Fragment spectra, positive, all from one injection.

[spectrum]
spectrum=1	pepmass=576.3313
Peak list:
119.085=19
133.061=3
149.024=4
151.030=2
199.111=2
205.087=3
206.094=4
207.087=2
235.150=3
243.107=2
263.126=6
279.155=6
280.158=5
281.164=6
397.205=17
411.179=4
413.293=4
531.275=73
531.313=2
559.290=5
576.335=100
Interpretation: Losses from the precursor: C2H7N to 531.275. Fragments with one fitting formula: 119.085 C9H11+. tR 217 s.

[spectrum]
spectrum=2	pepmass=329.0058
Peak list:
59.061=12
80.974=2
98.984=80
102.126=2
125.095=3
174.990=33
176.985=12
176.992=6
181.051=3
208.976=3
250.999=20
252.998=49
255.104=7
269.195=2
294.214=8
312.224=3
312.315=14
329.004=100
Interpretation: Fragments with one fitting formula: 59.061 C2H7N2+. Formula candidates: C9H12N2NaO6P2+ (score 0.09, explains 71%). tR 218 s.

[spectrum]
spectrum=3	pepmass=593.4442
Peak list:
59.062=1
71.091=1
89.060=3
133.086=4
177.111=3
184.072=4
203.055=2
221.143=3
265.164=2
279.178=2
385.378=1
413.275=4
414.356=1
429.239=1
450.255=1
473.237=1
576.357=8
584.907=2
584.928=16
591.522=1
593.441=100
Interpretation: Fragments with one fitting formula: 133.086 C6H13O3+, 89.060 C4H9O2+. Commonly read as 133.086 (polyethylene glycol unit), 89.060 (polyethylene glycol unit), though other structures fit. tR 219 s.

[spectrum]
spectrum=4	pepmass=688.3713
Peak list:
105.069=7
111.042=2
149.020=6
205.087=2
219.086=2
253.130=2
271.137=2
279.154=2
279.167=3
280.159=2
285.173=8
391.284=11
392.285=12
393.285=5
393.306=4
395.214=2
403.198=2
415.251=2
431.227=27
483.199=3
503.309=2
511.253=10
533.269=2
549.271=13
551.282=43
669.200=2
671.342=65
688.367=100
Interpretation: Losses from the precursor: NH3 to 671.342. tR 221 s.

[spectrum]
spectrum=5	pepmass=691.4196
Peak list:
301.140=35 = C16H22NaO4+
413.265=100 = C24H38NaO4+
691.414=42 = C40H60NaO8+ (precursor)
Interpretation: Ion formula probably C40H60NaO8+. (p = 0.65). tR 221 s.

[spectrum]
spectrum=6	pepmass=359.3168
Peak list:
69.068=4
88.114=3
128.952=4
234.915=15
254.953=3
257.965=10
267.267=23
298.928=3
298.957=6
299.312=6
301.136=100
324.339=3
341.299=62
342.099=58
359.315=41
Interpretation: Ion formula C21H43O4+; adduct and structure open. Some main peaks are unassigned, so the spectrum may be mixed. tR 225 s.

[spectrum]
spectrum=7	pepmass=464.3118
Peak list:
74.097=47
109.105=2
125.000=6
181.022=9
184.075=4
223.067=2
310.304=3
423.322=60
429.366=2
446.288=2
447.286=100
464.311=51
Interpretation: Losses from the precursor: NH3 to 447.286. Fragments with one fitting formula: 74.097 C4H12N+. tR 225 s.

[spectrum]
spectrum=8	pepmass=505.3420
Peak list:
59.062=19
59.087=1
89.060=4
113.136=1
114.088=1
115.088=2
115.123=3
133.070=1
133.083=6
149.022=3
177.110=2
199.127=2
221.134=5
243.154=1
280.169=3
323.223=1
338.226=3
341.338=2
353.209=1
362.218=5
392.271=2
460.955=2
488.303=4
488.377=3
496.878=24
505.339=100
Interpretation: Fragments with one fitting formula: 115.123 C6H15N2+, 89.060 C4H9O2+. tR 225 s.

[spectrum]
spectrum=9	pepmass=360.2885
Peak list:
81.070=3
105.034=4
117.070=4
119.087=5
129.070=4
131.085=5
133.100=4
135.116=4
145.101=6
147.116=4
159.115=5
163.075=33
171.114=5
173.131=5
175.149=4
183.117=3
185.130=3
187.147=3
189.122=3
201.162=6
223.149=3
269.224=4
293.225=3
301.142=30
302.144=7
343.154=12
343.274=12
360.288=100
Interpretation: Ion formula probably C23H38NO2+. This scan alone may not settle the call. tR 227 s.

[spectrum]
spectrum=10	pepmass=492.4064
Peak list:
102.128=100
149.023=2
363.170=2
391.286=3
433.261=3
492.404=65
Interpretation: Ion formula probably C30H54NO4+. (p = 0.81). tR 231 s.

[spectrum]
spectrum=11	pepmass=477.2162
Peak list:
117.011=6
128.958=3
147.020=5 = C5H8O3P+
149.020=3
165.031=9 = C5H10O4P+
183.042=21
229.002=53 = C5H11O6P2+
361.100=9
379.111=16
417.159=38 = C19H31O6P2+ (C3H8O lost)
435.171=100 = C19H33O7P2+ (C3H6 lost)
460.277=3
477.218=80 = C22H39O7P2+ (precursor)
Interpretation: Ion formula probably C22H39O7P2+. (p = 0.74). tR 239 s.

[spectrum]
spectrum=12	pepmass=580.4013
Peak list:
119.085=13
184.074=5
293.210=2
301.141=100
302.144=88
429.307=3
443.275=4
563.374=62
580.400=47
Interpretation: Losses from the precursor: NH3 to 563.374. Fragments with one fitting formula: 119.085 C9H11+. tR 240 s.

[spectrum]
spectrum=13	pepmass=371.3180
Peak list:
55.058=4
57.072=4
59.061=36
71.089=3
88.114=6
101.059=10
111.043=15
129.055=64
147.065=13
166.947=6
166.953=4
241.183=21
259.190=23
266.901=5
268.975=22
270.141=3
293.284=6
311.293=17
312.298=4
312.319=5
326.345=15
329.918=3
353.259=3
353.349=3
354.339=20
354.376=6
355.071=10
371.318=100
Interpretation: Ion formula C22H43O4+; adduct and structure open. This scan alone may not settle the call. tR 240 s.

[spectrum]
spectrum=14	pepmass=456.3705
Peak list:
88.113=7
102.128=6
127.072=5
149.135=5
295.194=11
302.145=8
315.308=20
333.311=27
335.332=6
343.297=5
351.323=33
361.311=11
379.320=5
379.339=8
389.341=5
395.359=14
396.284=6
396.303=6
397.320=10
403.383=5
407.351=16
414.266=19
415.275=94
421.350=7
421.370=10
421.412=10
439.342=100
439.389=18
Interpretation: Ion formula probably C26H50NO5+. This scan alone may not settle the call. tR 244 s.

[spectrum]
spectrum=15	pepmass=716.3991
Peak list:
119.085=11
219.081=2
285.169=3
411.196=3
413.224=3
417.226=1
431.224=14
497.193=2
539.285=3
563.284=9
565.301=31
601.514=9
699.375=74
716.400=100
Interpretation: Fragments with one fitting formula: 119.085 C9H11+. tR 252 s.

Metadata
Organism: Mus musculus
Sample metadata: material: sciatic nerve; strain: C57BL/6; treatment: high-fat diet; time: 16 weeks of age
Study: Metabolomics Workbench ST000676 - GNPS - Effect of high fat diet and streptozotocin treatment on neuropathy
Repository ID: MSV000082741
